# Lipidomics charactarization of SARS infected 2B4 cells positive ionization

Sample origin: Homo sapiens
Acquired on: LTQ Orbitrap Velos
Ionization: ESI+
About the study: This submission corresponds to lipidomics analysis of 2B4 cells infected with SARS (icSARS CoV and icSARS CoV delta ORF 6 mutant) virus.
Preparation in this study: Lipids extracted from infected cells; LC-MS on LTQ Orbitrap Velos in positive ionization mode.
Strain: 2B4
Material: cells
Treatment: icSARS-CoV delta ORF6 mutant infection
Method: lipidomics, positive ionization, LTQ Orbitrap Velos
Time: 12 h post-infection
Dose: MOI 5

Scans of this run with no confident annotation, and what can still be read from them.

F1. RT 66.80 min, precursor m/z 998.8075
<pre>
[293.1978,23]
[311.1915,41]
[341.3206,62]
[369.2343,20]
[651.5596,224]
[653.5682,1000] "C40H77O6+"
[655.5624,61] "C43H75O4+"
[697.5453,183]
[963.7972,29]
[981.8138,434]
</pre>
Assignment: Ion C65H108NO6+, likely [M+NH4]+ of C65H104O6; structure open. A better scan would help confirm this.

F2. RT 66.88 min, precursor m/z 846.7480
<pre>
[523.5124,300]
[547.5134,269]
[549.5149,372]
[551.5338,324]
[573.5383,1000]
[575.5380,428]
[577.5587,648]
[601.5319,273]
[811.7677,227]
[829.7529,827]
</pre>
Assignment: Best ion formula, uncertain: C53H100NO6+.

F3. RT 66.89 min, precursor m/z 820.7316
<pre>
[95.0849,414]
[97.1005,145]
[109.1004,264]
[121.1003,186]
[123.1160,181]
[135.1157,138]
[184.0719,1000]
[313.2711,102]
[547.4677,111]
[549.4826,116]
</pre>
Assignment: By mass alone: 135.1157 C10H15+, 123.1160 C9H15+, 121.1003 C9H13+, 109.1004 C8H13+, 97.1005 C7H13+, 95.0849 C7H11+. No formula scored well. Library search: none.

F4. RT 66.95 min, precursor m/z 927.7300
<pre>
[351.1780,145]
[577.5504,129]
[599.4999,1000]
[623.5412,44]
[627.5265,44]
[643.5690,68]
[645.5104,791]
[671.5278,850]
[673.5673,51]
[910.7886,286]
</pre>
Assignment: Ion formula C59H100NaO6+; adduct and structure open. A better scan would help confirm this.

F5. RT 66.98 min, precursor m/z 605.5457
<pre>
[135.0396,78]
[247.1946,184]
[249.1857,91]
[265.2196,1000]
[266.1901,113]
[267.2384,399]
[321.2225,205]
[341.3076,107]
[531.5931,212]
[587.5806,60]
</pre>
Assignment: Best ion formula, uncertain: C39H73O4+.

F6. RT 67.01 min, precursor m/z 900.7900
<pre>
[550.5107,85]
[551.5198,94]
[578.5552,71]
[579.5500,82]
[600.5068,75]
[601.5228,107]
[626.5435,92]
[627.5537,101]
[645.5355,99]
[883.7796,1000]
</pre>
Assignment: Best ion formula, uncertain: C57H104NO6+. The selected precursor is its M+2 isotope peak.

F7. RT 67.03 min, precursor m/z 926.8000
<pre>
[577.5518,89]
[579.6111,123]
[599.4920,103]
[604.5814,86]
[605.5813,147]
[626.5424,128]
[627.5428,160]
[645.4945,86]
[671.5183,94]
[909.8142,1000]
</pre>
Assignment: Best ion formula, uncertain: C59H106NO6+. The selected precursor is its M+2 isotope peak.

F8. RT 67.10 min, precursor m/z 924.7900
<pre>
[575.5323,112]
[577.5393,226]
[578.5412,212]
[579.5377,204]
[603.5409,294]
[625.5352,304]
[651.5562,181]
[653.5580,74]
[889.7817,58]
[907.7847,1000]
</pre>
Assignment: Best ion formula, uncertain: C59H106NO6+.

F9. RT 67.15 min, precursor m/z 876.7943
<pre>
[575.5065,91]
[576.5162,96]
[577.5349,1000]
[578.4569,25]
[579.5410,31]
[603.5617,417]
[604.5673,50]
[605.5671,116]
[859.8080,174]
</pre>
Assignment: Ion formula C55H106NO6+; adduct and structure open. A better scan would help confirm this.

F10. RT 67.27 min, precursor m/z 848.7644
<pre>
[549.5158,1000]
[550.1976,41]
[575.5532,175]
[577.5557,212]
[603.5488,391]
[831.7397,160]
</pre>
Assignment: Best ion formula, uncertain: C53H102NO6+. A better scan would help confirm this.

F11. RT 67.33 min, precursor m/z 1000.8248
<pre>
[313.2192,49]
[341.2946,56]
[651.6213,88] "C42H83O4+"
[653.5709,808] "C43H75NO3+•"
[654.6697,32]
[655.5819,316] "C40H79O6+"
[699.5308,316] "C47H71O4+"
[701.6150,35]
[965.8711,57]
[983.8279,1000] "C65H109NO5+•"
</pre>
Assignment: Best ion formula, uncertain: C65H110NO6+.

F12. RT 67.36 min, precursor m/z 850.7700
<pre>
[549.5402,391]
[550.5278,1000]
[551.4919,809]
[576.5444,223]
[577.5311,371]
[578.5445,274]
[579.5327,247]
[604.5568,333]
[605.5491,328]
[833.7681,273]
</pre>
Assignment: Best ion formula, uncertain: C53H102NO6+. The selected precursor is its M+2 isotope peak.

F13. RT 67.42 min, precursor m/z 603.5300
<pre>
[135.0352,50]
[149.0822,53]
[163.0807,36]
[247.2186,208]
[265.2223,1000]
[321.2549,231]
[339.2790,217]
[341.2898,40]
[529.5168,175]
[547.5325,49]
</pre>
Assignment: Best ion formula, uncertain: C39H71O4+. A better scan would help confirm this.

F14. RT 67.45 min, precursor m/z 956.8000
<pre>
[609.5827,70] "C42H75NO+•"
[611.5707,177] "C42H75O2+"
[625.6030,75]
[626.5461,124] "C41H72NO3+"
[652.6473,20]
[673.5480,129] "C46H73O3+"
[674.5605,252] "C46H74O3+•"
[699.6591,33] "C47H87O3+"
[939.7968,167] "C63H105NO4+•"
[956.8047,1000] "precursor"
</pre>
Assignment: Ion C63H106NO5+, likely [M+H]+ of C63H105NO5; structure open.
Possible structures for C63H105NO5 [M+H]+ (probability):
- CCC=CCC=CCC=CCC=CCC=CCCCCCC(=O)OC(CCCC=CCC=CCC=CCC=CCC=CCC)CC(=O)NC(CO)C(O)CCCCCCCCCCCCCCCC, p=0.05
- CCC=CCC=CCC=CCC=CCC=CCCCCCC(=O)OC(CC=CCC=CCC=CCC=CCC=CCC)CC(=O)NC(CO)C(O)CCCCCCCCCCCCCCCCCC, p=0.04
- CCC=CCC=CCC=CCC=CCC=CCCCCCC(=O)OC(CCCCCC=CC=CC=CC=CC=CCCC)CC(=O)NC(CO)C(O)CCCCCCCCCCCCCCCCC, p=0.03
- CCC=CC=CC=CC=CC=CC=CCCCC(CC(=O)NC(CO)C(O)CCCCCCCCCCCCCCCCCC)OC(=O)CCCCCC=CCC=CCC=CCC=CCCCCC, p=0.03
- not listed, p=0.85

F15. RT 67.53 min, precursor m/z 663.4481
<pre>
[383.1374,156] "C22H24O4P+"
[439.1999,619] "C26H32O4P+"
[495.2619,1000] "C30H40O4P+"
[551.3246,162] "C34H48O4P+"
</pre>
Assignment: Likely Tris(2,4-di-tert-butylphenyl)phosphate, CC(C)(C)c1ccc(OP(=O)(Oc2ccc(C(C)(C)C)cc2C(C)(C)C)Oc2ccc(C(C)(C)C)cc2C(C)(C)C)c(C(C)(C)C)c1 or a close isomer (C42H63O4P, [M+H]+). Class: Organic phosphoric acids and derivatives.
Possible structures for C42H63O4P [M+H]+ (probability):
- Tris(2,4-di-tert-butylphenyl)phosphate, CC(C)(C)c1ccc(OP(=O)(Oc2ccc(C(C)(C)C)cc2C(C)(C)C)Oc2ccc(C(C)(C)C)cc2C(C)(C)C)c(C(C)(C)C)c1, p=0.43
- tris(3,5-ditert-butylphenyl) phosphate, CC(C)(C)c1cc(OP(=O)(Oc2cc(C(C)(C)C)cc(C(C)(C)C)c2)Oc2cc(C(C)(C)C)cc(C(C)(C)C)c2)cc(C(C)(C)C)c1, p=0.03
- not listed, p=0.54
